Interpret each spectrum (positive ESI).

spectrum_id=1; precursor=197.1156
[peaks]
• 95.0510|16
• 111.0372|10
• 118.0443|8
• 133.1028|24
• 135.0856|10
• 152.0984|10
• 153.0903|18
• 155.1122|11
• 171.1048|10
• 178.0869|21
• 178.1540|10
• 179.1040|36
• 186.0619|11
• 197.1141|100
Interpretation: Formula: undetermined. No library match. Elutes at 179 s.

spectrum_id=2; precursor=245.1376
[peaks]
• 97.1030|9 C7H13+
• 107.0866|4 C8H11+
• 125.0965|9 C8H13O+
• 142.1249|2
• 168.1819|2
• 170.1163|14
• 171.1016|6 C9H15O3+ (C3H6O2 lost)
• 186.1817|4
• 189.1115|22 C9H17O4+ (C3H4O lost)
• 190.1137|2
• 227.1271|24 C12H19O4+ (H2O lost)
• 228.1527|6
• 228.2015|2
• 245.1367|100 C12H21O5+ precursor
Interpretation: Ion formula C12H21O5+; adduct and structure open. Estimated probability 0.96. Elutes at 179 s.

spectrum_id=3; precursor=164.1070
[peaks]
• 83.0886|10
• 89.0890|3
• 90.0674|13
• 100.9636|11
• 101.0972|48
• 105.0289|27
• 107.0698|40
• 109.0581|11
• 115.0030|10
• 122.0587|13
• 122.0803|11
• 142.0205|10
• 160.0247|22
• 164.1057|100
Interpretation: Best ion formula, uncertain: C10H14NO+. Elutes at 180 s.

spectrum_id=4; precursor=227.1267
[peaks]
• 93.0689|9 C7H9+
• 99.0458|14 C5H7O2+
• 121.0982|13
• 135.1190|15
• 139.1080|14
• 163.1070|13
• 181.1238|15 C11H17O2+ (CH2O2 lost)
• 191.1058|8 C12H15O2+ (2 H2O lost)
• 191.1337|8
• 209.1190|100 C12H17O3+ (H2O lost)
• 209.1504|28
• 210.1167|16
• 211.0949|13 C11H15O4+ (CH4 lost)
• 227.1261|92 C12H19O4+ precursor
Interpretation: Best ion formula, uncertain: C12H19O4+. Estimated probability 0.81. Elutes at 166 s.

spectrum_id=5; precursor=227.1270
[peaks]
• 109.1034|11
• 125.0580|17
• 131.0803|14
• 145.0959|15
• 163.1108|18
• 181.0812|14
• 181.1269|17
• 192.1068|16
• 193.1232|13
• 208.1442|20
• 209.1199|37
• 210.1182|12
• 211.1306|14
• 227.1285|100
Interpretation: Best ion formula, uncertain: C12H19O4+. Elutes at 170 s.

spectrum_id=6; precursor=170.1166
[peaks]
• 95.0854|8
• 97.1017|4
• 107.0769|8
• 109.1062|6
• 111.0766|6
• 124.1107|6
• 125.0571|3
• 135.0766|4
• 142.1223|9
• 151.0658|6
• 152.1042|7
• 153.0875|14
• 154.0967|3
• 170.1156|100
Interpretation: Losses from the precursor: CO to 142.1223, CH2O2 to 124.1107, C2H5NO2 to 95.0854. Fragments with one fitting formula: 97.1017 C7H13+. Formula: undetermined. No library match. Elutes at 154 s.

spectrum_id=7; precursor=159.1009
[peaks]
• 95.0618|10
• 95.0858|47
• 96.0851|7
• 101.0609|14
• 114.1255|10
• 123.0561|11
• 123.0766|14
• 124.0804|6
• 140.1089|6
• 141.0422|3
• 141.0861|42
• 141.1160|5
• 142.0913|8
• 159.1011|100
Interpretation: Ion formula C8H15O3+; adduct and structure open. Elutes at 167 s.

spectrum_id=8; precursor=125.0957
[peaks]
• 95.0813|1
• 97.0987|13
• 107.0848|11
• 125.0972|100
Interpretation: Likely formula C8H12O ([M+H]+, ion C8H13O+). Elutes at 164 s.

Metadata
Organism or sample type: Homo sapiens
MS platform: maXis
Sample metadata: method: reverse phase C18, positive ESI, maXis II; treatment: decomposition of donor body outdoors; material: skin swab; extract: 80% methanol; clinical group: deceased
Project: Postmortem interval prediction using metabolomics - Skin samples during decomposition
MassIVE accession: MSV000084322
